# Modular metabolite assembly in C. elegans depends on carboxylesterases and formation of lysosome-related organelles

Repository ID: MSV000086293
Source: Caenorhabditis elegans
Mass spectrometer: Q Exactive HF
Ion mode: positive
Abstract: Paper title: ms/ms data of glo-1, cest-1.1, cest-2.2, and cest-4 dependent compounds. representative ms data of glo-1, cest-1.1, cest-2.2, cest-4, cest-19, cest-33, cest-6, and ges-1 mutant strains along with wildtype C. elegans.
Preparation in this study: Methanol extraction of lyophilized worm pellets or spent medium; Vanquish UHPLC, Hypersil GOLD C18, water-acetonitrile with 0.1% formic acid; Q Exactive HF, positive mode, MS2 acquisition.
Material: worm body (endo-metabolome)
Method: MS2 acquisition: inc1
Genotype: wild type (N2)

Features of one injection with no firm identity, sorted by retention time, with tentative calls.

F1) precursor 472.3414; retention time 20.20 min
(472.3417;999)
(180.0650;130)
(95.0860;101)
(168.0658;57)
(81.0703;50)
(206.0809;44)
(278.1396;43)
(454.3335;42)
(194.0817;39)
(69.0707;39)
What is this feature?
Mass differences fit H2O to 454.3335. By mass alone: 95.0860 C7H11+, 81.0703 C6H9+, 69.0707 C5H9+. No confident formula. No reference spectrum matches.

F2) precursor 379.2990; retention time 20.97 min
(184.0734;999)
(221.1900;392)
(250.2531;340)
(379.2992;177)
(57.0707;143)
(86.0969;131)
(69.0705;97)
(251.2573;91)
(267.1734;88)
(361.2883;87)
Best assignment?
By mass alone: 86.0969 C5H12N+, 69.0705 C5H9+, 57.0707 C4H9+. No confident formula. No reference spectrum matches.

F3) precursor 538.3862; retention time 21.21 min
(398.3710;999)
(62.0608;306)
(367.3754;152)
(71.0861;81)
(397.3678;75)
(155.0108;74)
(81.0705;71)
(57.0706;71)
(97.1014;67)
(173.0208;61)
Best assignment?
Ion formula C27H57NO7P+; adduct and structure open.

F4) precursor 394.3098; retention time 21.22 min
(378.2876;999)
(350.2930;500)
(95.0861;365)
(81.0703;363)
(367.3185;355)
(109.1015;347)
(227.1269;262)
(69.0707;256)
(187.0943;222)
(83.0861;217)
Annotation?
By mass alone: 109.1015 C8H13+, 95.0861 C7H11+, 83.0861 C6H11+, 81.0703 C6H9+, 69.0707 C5H9+. No confident formula. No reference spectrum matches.

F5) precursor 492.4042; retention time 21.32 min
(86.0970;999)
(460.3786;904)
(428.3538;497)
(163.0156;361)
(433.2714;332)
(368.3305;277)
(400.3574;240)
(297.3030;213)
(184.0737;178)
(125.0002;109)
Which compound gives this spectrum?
Ion formula probably C30H54NO4+. This spectrum alone may not be enough to confirm it. Confidence 0.69.
Annotated peaks: 460.3786 C29H50NO3+; 428.3538 C28H46NO2+; 184.0737 C9H12O4+•

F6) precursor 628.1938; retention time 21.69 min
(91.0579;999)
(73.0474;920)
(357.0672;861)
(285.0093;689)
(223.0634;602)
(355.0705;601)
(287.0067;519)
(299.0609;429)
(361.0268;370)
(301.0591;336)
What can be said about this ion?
Reads as siloxane background ion. Confidence 0.95.
